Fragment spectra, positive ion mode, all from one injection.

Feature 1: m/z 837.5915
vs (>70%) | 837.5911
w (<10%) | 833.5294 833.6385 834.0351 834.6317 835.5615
Best ion formula, uncertain: C42H86NaO14+. This ion alone may not settle the call. RT 7.6 min.

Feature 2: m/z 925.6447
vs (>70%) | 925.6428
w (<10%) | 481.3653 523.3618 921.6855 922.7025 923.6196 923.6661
Best ion formula, uncertain: C46H94NaO16+. This ion alone may not settle the call. RT 7.6 min.

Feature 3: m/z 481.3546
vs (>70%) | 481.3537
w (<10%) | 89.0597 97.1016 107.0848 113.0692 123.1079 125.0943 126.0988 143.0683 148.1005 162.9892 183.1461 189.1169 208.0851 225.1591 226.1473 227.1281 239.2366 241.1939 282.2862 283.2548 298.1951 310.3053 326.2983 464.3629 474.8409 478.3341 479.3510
Low-mass fragments fit 107.0848 C8H11+, 97.1016 C7H13+, 89.0597 C4H9O2+. Commonly read as 89.0597 (polyethylene glycol unit), though other structures fit. RT 7.6 min.

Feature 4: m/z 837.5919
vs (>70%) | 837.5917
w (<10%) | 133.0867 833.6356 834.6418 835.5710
Best ion formula, uncertain: C42H86NaO14+. This ion alone may not settle the call. RT 7.6 min.

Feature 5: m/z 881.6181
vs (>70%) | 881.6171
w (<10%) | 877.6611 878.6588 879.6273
Best ion formula, uncertain: C44H90NaO15+. This ion alone may not settle the call. RT 7.6 min.

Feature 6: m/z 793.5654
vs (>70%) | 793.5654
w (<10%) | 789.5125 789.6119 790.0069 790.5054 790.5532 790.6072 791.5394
Best ion formula, uncertain: C40H82NaO13+. This ion alone may not settle the call. RT 7.6 min.

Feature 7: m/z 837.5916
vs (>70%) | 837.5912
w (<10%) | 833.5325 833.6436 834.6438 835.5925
Best ion formula, uncertain: C42H86NaO14+. This ion alone may not settle the call. RT 7.6 min.

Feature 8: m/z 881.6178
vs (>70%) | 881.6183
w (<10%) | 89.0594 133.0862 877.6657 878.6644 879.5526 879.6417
Best ion formula, uncertain: C44H90NaO15+. This ion alone may not settle the call. RT 7.6 min.

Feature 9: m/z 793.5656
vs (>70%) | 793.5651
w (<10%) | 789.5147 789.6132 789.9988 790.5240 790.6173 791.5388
Best ion formula, uncertain: C40H82NaO13+. This ion alone may not settle the call. RT 7.6 min.

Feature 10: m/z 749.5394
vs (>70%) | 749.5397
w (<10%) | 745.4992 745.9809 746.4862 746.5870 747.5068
Best ion formula, uncertain: C38H78NaO12+. This ion alone may not settle the call. RT 7.6 min.

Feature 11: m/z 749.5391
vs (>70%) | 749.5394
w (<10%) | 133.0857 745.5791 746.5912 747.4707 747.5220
Best ion formula, uncertain: C38H78NaO12+. This ion alone may not settle the call. RT 7.6 min.

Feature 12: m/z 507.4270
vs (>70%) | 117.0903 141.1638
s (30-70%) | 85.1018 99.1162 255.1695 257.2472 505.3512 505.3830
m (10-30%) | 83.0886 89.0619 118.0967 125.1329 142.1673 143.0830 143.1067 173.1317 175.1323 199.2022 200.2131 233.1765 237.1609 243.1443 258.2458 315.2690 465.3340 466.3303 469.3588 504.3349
Best ion formula, uncertain: C28H59O7+. A better scan would help confirm this. RT 7.6 min.

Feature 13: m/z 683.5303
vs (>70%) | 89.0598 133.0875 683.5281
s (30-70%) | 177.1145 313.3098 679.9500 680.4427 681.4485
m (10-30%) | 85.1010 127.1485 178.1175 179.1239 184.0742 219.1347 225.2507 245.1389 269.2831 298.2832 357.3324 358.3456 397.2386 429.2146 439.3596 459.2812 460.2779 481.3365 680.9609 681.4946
Best ion formula, uncertain: C36H75O11+. A better scan would help confirm this. Much of the strong signal is not assigned to this ion. RT 7.7 min.

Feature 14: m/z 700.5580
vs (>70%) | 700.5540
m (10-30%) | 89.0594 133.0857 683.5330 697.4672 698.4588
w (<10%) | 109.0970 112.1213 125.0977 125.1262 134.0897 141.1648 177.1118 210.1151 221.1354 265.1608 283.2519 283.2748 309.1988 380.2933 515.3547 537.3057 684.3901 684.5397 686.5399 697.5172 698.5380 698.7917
[M+NH4]+ of C36H74O11; probably CCCCCCCCCCCCCCCCOCCOCCOCCOCCOCCOCCOCCOCCOCCOCCO or a near isomer. RT 7.7 min.

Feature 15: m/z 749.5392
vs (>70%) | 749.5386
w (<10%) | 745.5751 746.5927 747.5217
Best ion formula, uncertain: C38H78NaO12+. This ion alone may not settle the call. RT 7.7 min.

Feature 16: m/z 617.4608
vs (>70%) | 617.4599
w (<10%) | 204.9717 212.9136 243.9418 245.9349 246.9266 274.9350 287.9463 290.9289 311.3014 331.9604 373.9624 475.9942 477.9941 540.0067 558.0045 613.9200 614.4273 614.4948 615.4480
Best ion formula, uncertain: C32H66NaO9+. This ion alone may not settle the call. RT 7.7 min.

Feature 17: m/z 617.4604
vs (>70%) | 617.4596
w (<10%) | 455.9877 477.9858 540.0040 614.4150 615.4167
Best ion formula, uncertain: C32H66NaO9+. This ion alone may not settle the call. RT 7.7 min.

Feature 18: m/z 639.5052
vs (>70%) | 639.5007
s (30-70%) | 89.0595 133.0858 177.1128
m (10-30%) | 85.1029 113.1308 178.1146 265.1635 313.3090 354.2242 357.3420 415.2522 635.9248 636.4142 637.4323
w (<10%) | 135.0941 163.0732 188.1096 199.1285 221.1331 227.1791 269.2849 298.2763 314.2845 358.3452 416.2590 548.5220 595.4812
Best ion formula, uncertain: C34H71O10+. RT 7.7 min.

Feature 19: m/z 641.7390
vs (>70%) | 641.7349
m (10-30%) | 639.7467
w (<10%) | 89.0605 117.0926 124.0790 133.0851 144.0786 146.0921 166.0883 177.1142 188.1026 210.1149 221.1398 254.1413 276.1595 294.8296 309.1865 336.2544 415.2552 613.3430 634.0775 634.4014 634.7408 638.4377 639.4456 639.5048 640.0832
Low-mass fragments fit 146.0921 C5H12N3O2+, 89.0605 C4H9O2+. Commonly read as 89.0605 (polyethylene glycol unit), though other structures fit. RT 7.7 min.
